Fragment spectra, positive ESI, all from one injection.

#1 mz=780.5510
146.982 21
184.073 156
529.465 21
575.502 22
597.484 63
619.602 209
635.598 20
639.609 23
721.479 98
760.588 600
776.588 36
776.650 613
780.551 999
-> Best ion formula, uncertain: C44H79NO8P+. RT 504 s.

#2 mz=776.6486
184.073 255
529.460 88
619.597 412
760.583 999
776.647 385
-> Best ion formula, uncertain: C44H91NO7P+. RT 504 s.

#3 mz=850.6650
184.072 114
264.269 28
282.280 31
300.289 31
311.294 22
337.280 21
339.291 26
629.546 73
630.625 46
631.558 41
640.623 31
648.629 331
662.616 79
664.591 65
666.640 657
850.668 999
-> Ion C50H93NO7P+, likely [M+H]+ of C50H92NO7P; structure open. This scan alone may not settle the call. Estimated probability 0.74. RT 497 s.
Annotated peaks: 850.668 = precursor | 666.640 = C42H84NO4+ | 662.616 = C39H85NO4P+ | 648.629 = C42H82NO3+ | 640.623 = C40H82NO4+ | 300.289 = C18H38NO2+ | 282.280 = C18H36NO+ | 264.269 = C18H34N+

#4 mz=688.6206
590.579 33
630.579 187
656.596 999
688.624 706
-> Likely the lipid Cer 42:1;O3 (C42H83NO4, [M+Na]+). This ion alone may not settle the call. Estimated probability 0.80. RT 499 s.
Annotated peaks: 688.624 = precursor | 656.596 = C41H79NNaO3+

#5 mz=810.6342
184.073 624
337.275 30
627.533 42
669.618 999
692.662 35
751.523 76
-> Best ion formula, uncertain: C47H89NO7P+. This scan alone may not settle the call. Estimated probability 0.63. RT 503 s.
Annotated peaks: 669.618 = C45H81O3+ | 627.533 = C41H71O4+ | 184.073 = C5H15NO4P+

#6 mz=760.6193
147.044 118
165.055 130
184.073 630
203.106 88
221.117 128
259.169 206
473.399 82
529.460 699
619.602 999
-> Best ion formula, uncertain: C43H87NO7P+. Likely class: Glycerophospholipids. Estimated probability 0.66. RT 503 s.
Annotated peaks: 619.602 = C41H79O3+ | 259.169 = C17H23O2+ | 221.117 = C13H17O3+ | 203.106 = C13H15O2+ | 184.073 = C5H15NO4P+ | 165.055 = C9H9O3+ | 147.044 = C9H7O2+

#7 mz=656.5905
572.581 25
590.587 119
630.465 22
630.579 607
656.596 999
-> Tentatively the lipid Cer 41:2;O2 (C41H79NO3, [M+Na]+). This ion alone may not settle the call. Estimated probability 0.59. RT 499 s.
Annotated peaks: 656.596 = precursor | 572.581 = C39H74NO+

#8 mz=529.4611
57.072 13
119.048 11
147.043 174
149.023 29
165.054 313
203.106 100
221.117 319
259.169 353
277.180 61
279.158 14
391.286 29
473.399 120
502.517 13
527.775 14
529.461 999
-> [M+H]+ of C35H60O3; a weak lead is CCCCCCCCCCCCCCCCCCOC(=O)C=Cc1cc(C(C)(C)C)c(O)c(C(C)(C)C)c1 or something close to it. Estimated probability 0.69. RT 503 s.
Annotated peaks: 529.461 = precursor | 473.399 = C31H53O3+ | 277.180 = C17H25O3+ | 259.169 = C17H23O2+ | 221.117 = C13H17O3+ | 203.106 = C13H15O2+ | 165.054 = C9H9O3+ | 149.023 = C8H5O3+ | 147.043 = C9H7O2+
Possible structures for C35H60O3 [M+H]+ (probability): CCCCCCCCCCCCCCCCCCOC(=O)C=Cc1cc(C(C)(C)C)c(O)c(C(C)(C)C)c1: 0.69 | not listed: 0.31

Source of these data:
Source: Mus musculus
Treatment: maternal Mediterranean diet plus BPA
Material: plasma
Time: 10 months
Dataset: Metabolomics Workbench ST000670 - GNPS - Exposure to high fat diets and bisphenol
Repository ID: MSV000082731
